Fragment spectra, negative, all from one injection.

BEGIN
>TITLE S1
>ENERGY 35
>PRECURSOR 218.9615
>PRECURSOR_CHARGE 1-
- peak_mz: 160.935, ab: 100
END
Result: Ion formula C8H5Cl2O3-; adduct and structure open. A better scan would help confirm this. Much of the strong signal is not assigned to this ion. RT 49.8 min.

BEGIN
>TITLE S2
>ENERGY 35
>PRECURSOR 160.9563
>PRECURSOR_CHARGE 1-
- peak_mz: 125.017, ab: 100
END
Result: Best ion formula, uncertain: C6H3Cl2O-. Possibly formed in the source. Much of the strong signal is not assigned to this ion. RT 49.8 min.

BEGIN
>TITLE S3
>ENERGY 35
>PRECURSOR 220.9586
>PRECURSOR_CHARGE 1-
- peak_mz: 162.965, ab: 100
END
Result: Ion formula C8H5Cl2O3-; adduct and structure open. The selected precursor is its M+2 isotope peak. RT 49.8 min.

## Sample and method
Listed for the study as a whole: Jatropha curcas, blank sample
Acquired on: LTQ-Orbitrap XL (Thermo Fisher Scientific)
Sample: isolate: KDRI2022_SE15_JC0003; organism: Jatropha curcas; dev stage: stage 3
Dataset: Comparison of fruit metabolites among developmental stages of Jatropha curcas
